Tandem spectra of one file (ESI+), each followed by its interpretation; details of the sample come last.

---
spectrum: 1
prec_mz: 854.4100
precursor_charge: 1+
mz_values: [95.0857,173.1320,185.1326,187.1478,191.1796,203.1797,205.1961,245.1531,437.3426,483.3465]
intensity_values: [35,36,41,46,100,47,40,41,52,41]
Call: Likely formula C42H60O17 ([M+NH4]+, ion C42H64NO17+). (p = 0.76). Retention time: 4.6 min.
Peaks: m/z 95.0857 C7H11+; m/z 173.1320 C13H17+; m/z 185.1326 C14H17+; m/z 187.1478 C14H19+; m/z 191.1796 C14H23+; m/z 203.1797 C15H23+; m/z 205.1961 C15H25+; m/z 245.1531 C16H21O2+; m/z 437.3426 C30H45O2+; m/z 483.3465 C31H47O4+

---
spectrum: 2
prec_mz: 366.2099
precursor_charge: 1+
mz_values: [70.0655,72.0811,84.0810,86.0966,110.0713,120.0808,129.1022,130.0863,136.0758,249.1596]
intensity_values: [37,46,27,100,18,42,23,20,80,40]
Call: Small ions: 120.0808 C8H10N+, 86.0966 C5H12N+, 84.0810 C5H10N+, 72.0811 C4H10N+, 70.0655 C4H8N+. Often a marker: 120.0808 (phenylalanine immonium), 86.0966 (leucine or isoleucine immonium), 84.0810 (lysine or pipecolate immonium); isomers are possible. Retention time: 1.5 min.

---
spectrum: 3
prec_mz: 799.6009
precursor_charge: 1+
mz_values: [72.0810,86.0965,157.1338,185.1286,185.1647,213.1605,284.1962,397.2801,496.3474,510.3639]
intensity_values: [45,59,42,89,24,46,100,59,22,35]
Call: Small ions: 86.0965 C5H12N+, 72.0810 C4H10N+. Often a marker: 86.0965 (leucine or isoleucine immonium); isomers are possible. Retention time: 4.0 min.

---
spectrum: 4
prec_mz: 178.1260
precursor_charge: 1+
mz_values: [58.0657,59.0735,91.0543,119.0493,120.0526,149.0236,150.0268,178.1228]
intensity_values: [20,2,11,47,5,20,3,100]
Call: Small ions: 58.0657 C3H8N+. Retention time: 4.4 min.

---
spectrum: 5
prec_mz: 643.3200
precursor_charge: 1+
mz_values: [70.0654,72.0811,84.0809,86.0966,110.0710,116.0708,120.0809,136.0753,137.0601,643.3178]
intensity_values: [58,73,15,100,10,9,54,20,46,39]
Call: Small ions: 120.0809 C8H10N+, 116.0708 C5H10NO2+, 86.0966 C5H12N+, 84.0809 C5H10N+, 72.0811 C4H10N+, 70.0654 C4H8N+. Often a marker: 120.0809 (phenylalanine immonium), 86.0966 (leucine or isoleucine immonium), 70.0654 (proline immonium); isomers are possible. Retention time: 3.4 min.

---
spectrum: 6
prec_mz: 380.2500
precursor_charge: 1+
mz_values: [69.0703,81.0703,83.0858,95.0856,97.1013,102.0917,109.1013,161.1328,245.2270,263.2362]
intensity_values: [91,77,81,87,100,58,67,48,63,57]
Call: Small ions: 161.1328 C12H17+, 109.1013 C8H13+, 97.1013 C7H13+, 95.0856 C7H11+, 83.0858 C6H11+, 81.0703 C6H9+, 69.0703 C5H9+. Retention time: 4.5 min.

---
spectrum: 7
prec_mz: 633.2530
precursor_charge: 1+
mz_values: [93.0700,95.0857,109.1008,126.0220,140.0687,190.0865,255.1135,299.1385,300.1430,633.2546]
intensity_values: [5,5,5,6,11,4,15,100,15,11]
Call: Best ion formula, uncertain: C33H37N4O9+. (p = 0.53). Retention time: 4.4 min.
Peaks: m/z 93.0700 C7H9+; m/z 95.0857 C7H11+; m/z 109.1008 C8H13+; m/z 190.0865 C11H12NO2+; m/z 255.1135 C15H15N2O2+; m/z 299.1385 C17H19N2O3+; m/z 633.2546 C33H37N4O9+ precursor

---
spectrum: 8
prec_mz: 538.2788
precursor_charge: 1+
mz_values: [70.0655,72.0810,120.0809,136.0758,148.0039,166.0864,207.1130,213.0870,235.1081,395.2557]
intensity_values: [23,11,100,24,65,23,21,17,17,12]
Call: Small ions: 120.0809 C8H10N+, 72.0810 C4H10N+, 70.0655 C4H8N+. Often a marker: 120.0809 (phenylalanine immonium), 70.0655 (proline immonium); isomers are possible. Retention time: 3.6 min.

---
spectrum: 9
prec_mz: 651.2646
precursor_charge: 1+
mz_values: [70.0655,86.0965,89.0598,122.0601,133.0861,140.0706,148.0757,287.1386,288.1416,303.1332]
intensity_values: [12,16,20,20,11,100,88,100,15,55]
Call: Best ion formula, uncertain: C33H39N4O10+. (p = 0.54). Retention time: 2.6 min.
Peaks: m/z 70.0655 C4H8N+; m/z 86.0965 C5H12N+; m/z 89.0598 C4H9O2+; m/z 122.0601 C7H8NO+; m/z 133.0861 C6H13O3+; m/z 140.0706 C7H10NO2+; m/z 148.0757 C9H10NO+; m/z 287.1386 C16H19N2O3+; m/z 303.1332 C16H19N2O4+

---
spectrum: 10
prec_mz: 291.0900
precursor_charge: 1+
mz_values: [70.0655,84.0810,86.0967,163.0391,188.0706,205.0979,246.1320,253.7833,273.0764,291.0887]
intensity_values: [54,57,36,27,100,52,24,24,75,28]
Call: Small ions: 86.0967 C5H12N+, 84.0810 C5H10N+, 70.0655 C4H8N+. Often a marker: 86.0967 (leucine or isoleucine immonium), 84.0810 (lysine or pipecolate immonium), 70.0655 (proline immonium); isomers are possible. Retention time: 1.6 min.

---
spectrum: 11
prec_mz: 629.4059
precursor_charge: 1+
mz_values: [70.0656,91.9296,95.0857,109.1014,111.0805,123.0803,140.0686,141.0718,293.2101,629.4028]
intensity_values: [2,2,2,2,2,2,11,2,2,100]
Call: Small ions: 109.1014 C8H13+, 95.0857 C7H11+, 70.0656 C4H8N+. Retention time: 4.5 min.

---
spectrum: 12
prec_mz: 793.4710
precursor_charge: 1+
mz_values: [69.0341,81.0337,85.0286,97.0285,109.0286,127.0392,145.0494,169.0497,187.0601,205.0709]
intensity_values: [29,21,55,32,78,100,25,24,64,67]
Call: Likely formula C43H68O13 ([M+H]+, ion C43H69O13+). Class: Prenol lipids. (p = 0.84). Retention time: 4.5 min.
Peaks: m/z 69.0341 C4H5O+; m/z 81.0337 C5H5O+; m/z 85.0286 C4H5O2+; m/z 97.0285 C5H5O2+; m/z 109.0286 C6H5O2+; m/z 127.0392 C6H7O3+; m/z 145.0494 C6H9O4+; m/z 169.0497 C8H9O4+; m/z 187.0601 C8H11O5+; m/z 205.0709 C8H13O6+

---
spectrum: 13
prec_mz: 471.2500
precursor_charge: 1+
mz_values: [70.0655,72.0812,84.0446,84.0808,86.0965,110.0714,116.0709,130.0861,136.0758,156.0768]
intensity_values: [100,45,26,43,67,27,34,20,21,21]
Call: Small ions: 116.0709 C5H10NO2+, 86.0965 C5H12N+, 84.0808 C5H10N+, 84.0446 C4H6NO+, 72.0812 C4H10N+, 70.0655 C4H8N+. Often a marker: 86.0965 (leucine or isoleucine immonium), 84.0808 (lysine or pipecolate immonium), 84.0446 (glutamate or glutamine fragment); isomers are possible. Retention time: 1.9 min.

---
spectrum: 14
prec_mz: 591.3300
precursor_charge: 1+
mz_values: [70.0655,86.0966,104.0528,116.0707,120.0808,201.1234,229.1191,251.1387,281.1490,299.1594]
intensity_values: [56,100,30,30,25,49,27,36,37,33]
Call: Small ions: 120.0808 C8H10N+, 116.0707 C5H10NO2+, 86.0966 C5H12N+, 70.0655 C4H8N+. Often a marker: 120.0808 (phenylalanine immonium), 86.0966 (leucine or isoleucine immonium), 70.0655 (proline immonium); isomers are possible. Retention time: 2.5 min.

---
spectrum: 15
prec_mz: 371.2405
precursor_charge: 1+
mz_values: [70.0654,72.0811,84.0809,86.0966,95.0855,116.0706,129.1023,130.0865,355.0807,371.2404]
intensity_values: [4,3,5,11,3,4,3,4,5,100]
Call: Small ions: 116.0706 C5H10NO2+, 95.0855 C7H11+, 86.0966 C5H12N+, 84.0809 C5H10N+, 72.0811 C4H10N+, 70.0654 C4H8N+. Often a marker: 86.0966 (leucine or isoleucine immonium), 84.0809 (lysine or pipecolate immonium), 70.0654 (proline immonium); isomers are possible. Retention time: 3.0 min.

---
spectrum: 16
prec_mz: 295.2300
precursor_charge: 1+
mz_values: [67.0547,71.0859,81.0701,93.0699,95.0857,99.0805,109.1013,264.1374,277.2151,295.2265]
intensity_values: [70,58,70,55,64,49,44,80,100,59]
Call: Small ions: 95.0857 C7H11+, 93.0699 C7H9+, 81.0701 C6H9+, 71.0859 C5H11+, 67.0547 C5H7+. Retention time: 4.3 min.

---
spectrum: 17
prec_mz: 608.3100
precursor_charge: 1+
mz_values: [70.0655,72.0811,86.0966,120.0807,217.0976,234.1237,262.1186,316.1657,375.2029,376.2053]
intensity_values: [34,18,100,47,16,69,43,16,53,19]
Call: Small ions: 120.0807 C8H10N+, 86.0966 C5H12N+, 72.0811 C4H10N+, 70.0655 C4H8N+. Often a marker: 120.0807 (phenylalanine immonium), 86.0966 (leucine or isoleucine immonium), 70.0655 (proline immonium); isomers are possible. Retention time: 2.3 min.

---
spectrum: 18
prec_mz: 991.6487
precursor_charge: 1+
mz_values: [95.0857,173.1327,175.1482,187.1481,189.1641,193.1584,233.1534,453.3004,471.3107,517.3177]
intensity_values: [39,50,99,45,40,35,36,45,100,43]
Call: Small ions: 173.1327 C13H17+, 95.0857 C7H11+. Retention time: 4.4 min.

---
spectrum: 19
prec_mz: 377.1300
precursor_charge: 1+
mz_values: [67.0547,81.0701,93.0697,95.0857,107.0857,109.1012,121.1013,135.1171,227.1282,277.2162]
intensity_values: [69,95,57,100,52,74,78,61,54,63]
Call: Candidate ion formulas, none certain: C19H19F2N2O4+, score 0.30; C13H21N4O9+, score 0.10. Small ions: 135.1171 C10H15+, 109.1012 C8H13+, 107.0857 C8H11+, 95.0857 C7H11+, 93.0697 C7H9+, 81.0701 C6H9+, 67.0547 C5H7+. Retention time: 4.1 min.

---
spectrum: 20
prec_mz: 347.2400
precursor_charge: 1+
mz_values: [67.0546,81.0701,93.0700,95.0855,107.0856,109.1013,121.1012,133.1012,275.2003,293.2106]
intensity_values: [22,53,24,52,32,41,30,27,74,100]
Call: Likely formula C18H34O6 ([M+H]+, ion C18H35O6+). Class: Fatty Acyls. (p = 0.98). Retention time: 3.8 min.
Peaks: m/z 67.0546 C5H7+; m/z 81.0701 C6H9+; m/z 93.0700 C7H9+; m/z 95.0855 C7H11+; m/z 107.0856 C8H11+; m/z 109.1013 C8H13+; m/z 133.1012 C10H13+; m/z 275.2003 C18H27O2+; m/z 293.2106 C18H29O3+
Possible structures for C18H34O6 [M+H]+ (probability): Phloionic acid, O=C(O)CCCCCCCC(O)C(O)CCCCCCCC(=O)O: 0.30; none of these: 0.70

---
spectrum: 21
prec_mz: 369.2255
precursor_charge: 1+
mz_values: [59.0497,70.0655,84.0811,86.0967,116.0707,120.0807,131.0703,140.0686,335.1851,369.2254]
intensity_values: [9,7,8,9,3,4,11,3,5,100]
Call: Small ions: 120.0807 C8H10N+, 116.0707 C5H10NO2+, 86.0967 C5H12N+, 84.0811 C5H10N+, 70.0655 C4H8N+, 59.0497 C3H7O+. Often a marker: 120.0807 (phenylalanine immonium), 86.0967 (leucine or isoleucine immonium), 84.0811 (lysine or pipecolate immonium); isomers are possible. Retention time: 2.8 min.

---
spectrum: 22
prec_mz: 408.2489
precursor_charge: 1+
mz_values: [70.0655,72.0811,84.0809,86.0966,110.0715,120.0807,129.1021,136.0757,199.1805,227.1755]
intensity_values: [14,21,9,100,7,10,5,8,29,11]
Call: Tentatively Leu-Ile-Tyr, CCC(C)C(NC(=O)C(N)CC(C)C)C(=O)NC(Cc1ccc(O)cc1)C(=O)O or a related isomer (C21H33N3O5, [M+H]+). Class: Polypeptides. (p = 0.52). Retention time: 2.3 min.
Peaks: m/z 70.0655 C4H8N+; m/z 72.0811 C4H10N+; m/z 84.0809 C5H10N+; m/z 86.0966 C5H12N+; m/z 110.0715 C5H8N3+; m/z 120.0807 C8H10N+; m/z 129.1021 C6H13N2O+; m/z 136.0757 C8H10NO+; m/z 199.1805 C11H23N2O+; m/z 227.1755 C12H23N2O2+
Possible structures for C21H33N3O5 [M+H]+ (probability): Leu-Ile-Tyr, CCC(C)C(NC(=O)C(N)CC(C)C)C(=O)NC(Cc1ccc(O)cc1)C(=O)O: 0.05; Leu-Leu-Tyr, CC(C)CC(N)C(=O)NC(CC(C)C)C(=O)NC(Cc1ccc(O)cc1)C(=O)O: 0.05; Ile-Ile-Tyr, CCC(C)C(N)C(=O)NC(C(=O)NC(Cc1ccc(O)cc1)C(=O)O)C(C)CC: 0.03; Ile-Leu-Tyr, CCC(C)C(N)C(=O)NC(CC(C)C)C(=O)NC(Cc1ccc(O)cc1)C(=O)O: 0.03; none of these: 0.84

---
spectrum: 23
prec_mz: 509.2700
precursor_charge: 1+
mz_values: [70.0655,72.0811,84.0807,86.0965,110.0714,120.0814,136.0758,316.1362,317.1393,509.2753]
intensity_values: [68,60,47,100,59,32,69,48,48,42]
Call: Small ions: 120.0814 C8H10N+, 86.0965 C5H12N+, 84.0807 C5H10N+, 72.0811 C4H10N+, 70.0655 C4H8N+. Often a marker: 120.0814 (phenylalanine immonium), 86.0965 (leucine or isoleucine immonium), 84.0807 (lysine or pipecolate immonium); isomers are possible. Retention time: 2.1 min.

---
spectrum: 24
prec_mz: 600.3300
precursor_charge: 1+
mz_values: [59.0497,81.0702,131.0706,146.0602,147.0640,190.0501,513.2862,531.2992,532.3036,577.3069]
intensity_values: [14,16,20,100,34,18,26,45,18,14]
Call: Candidate ion formulas, none certain: C30H51NO9P+, score 0.20; C37H46NO6+, score 0.09. Small ions: 81.0702 C6H9+, 59.0497 C3H7O+. Retention time: 4.4 min.

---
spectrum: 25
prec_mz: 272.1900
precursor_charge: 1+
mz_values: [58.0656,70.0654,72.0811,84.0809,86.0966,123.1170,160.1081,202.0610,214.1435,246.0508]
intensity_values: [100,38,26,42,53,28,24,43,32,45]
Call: Small ions: 123.1170 C9H15+, 86.0966 C5H12N+, 84.0809 C5H10N+, 72.0811 C4H10N+, 70.0654 C4H8N+, 58.0656 C3H8N+. Often a marker: 86.0966 (leucine or isoleucine immonium), 84.0809 (lysine or pipecolate immonium), 70.0654 (proline immonium); isomers are possible. Retention time: 2.0 min.

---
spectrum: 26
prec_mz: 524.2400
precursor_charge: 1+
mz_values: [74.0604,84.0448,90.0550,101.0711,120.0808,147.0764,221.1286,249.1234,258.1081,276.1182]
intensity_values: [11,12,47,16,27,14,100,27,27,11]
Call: Small ions: 120.0808 C8H10N+, 101.0711 C4H9N2O+, 90.0550 C3H8NO2+, 84.0448 C4H6NO+, 74.0604 C3H8NO+. Often a marker: 120.0808 (phenylalanine immonium); isomers are possible. Retention time: 1.7 min.

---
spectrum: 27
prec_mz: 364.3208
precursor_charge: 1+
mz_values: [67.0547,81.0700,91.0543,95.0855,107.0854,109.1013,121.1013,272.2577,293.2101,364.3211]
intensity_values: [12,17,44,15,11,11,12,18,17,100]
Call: Likely formula C23H42NO2 ([M]+, ion C23H42NO2+). (p = 0.76). Retention time: 3.4 min.
Peaks: m/z 67.0547 C5H7+; m/z 81.0700 C6H9+; m/z 91.0543 C7H7+; m/z 95.0855 C7H11+; m/z 107.0854 C8H11+; m/z 109.1013 C8H13+; m/z 272.2577 C16H34NO2+; m/z 364.3211 C23H42NO2+ precursor
Possible structures for C23H42NO2 [M]+ (probability): C[N+](C)(CCCCCCCCCCCCC(O)CO)Cc1ccccc1 (in silico): 0.08; benzoxonium chloride, CCCCCCCCCCCC[N+](CCO)(CCO)Cc1ccccc1: 0.03; none of these: 0.89

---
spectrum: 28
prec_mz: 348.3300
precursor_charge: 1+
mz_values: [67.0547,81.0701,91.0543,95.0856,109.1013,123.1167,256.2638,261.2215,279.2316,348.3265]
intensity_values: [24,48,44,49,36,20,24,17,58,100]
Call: Small ions: 123.1167 C9H15+, 109.1013 C8H13+, 95.0856 C7H11+, 91.0543 C7H7+, 81.0701 C6H9+, 67.0547 C5H7+. Often a marker: 91.0543 (benzyl or tropylium); isomers are possible. Retention time: 4.4 min.

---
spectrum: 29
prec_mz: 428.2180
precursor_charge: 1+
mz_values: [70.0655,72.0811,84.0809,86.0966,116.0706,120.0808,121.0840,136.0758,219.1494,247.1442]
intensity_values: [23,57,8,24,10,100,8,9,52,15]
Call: Tentatively Val-Phe-Tyr, CC(C)C(N)C(=O)NC(Cc1ccccc1)C(=O)NC(Cc1ccc(O)cc1)C(=O)O or a related isomer (C23H29N3O5, [M+H]+). Class: Polypeptides. (p = 0.64). Retention time: 2.3 min.
Peaks: m/z 70.0655 C4H8N+; m/z 72.0811 C4H10N+; m/z 84.0809 C5H10N+; m/z 86.0966 C5H12N+; m/z 116.0706 C5H10NO2+; m/z 120.0808 C8H10N+; m/z 136.0758 C8H10NO+; m/z 219.1494 C13H19N2O+; m/z 247.1442 C14H19N2O2+
Possible structures for C23H29N3O5 [M+H]+ (probability): Val-Phe-Tyr, CC(C)C(N)C(=O)NC(Cc1ccccc1)C(=O)NC(Cc1ccc(O)cc1)C(=O)O: 0.64; Phe-Val-Tyr, CC(C)C(NC(=O)C(N)Cc1ccccc1)C(=O)NC(Cc1ccc(O)cc1)C(=O)O: 0.09; none of these: 0.27

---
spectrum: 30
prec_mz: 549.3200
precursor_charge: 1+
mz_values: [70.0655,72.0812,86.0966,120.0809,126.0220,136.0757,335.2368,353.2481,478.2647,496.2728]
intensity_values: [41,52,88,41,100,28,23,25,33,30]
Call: Candidate ion formulas, none certain: C26H49N2O8S+, score 0.15. Small ions: 120.0809 C8H10N+, 86.0966 C5H12N+, 72.0812 C4H10N+, 70.0655 C4H8N+. Often a marker: 120.0809 (phenylalanine immonium), 86.0966 (leucine or isoleucine immonium), 70.0655 (proline immonium); isomers are possible. Retention time: 3.0 min.

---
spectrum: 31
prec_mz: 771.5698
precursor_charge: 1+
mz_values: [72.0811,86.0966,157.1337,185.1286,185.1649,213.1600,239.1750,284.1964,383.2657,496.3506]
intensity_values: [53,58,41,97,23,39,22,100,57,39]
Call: Small ions: 86.0966 C5H12N+, 72.0811 C4H10N+. Often a marker: 86.0966 (leucine or isoleucine immonium); isomers are possible. Retention time: 3.5 min.

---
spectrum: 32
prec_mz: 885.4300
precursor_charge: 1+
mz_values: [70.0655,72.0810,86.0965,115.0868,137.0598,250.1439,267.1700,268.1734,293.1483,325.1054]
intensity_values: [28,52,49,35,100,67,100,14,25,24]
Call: Small ions: 115.0868 C5H11N2O+, 86.0965 C5H12N+, 72.0810 C4H10N+, 70.0655 C4H8N+. Often a marker: 86.0965 (leucine or isoleucine immonium), 70.0655 (proline immonium); isomers are possible. Retention time: 3.7 min.

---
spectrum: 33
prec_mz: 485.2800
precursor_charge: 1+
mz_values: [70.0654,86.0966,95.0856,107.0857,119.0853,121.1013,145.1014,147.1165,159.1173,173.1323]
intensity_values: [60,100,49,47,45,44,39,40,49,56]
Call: Candidate ion formulas, none certain: C31H37N2O3+, score 0.10. Small ions: 173.1323 C13H17+, 159.1173 C12H15+, 147.1165 C11H15+, 145.1014 C11H13+, 119.0853 C9H11+, 107.0857 C8H11+, 95.0856 C7H11+, 86.0966 C5H12N+, 70.0654 C4H8N+. Often a marker: 86.0966 (leucine or isoleucine immonium), 70.0654 (proline immonium); isomers are possible. Retention time: 3.7 min.

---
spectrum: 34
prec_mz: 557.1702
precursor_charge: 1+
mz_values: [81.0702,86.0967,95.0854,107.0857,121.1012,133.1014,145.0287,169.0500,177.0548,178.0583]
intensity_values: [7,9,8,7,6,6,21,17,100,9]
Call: Small ions: 133.1014 C10H13+, 107.0857 C8H11+, 95.0854 C7H11+, 86.0967 C5H12N+, 81.0702 C6H9+. Retention time: 4.2 min.

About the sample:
Sample origin: Mus musculus
Instrument: Q Exactive
Study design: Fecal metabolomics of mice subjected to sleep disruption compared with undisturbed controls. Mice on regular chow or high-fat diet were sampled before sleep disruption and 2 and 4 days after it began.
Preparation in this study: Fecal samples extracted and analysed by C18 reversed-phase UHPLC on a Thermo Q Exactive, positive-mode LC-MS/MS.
Run details: time: day 4 of sleep disruption; material: feces; treatment: control (no sleep disruption); strain: C57BL/6N; medium: regular chow diet; latitude and longitude as deposited: 42.06 N, 87.67 W; method: C18 RP UHPLC, Q Exactive, positive mode
Title: ONR MouseStudy
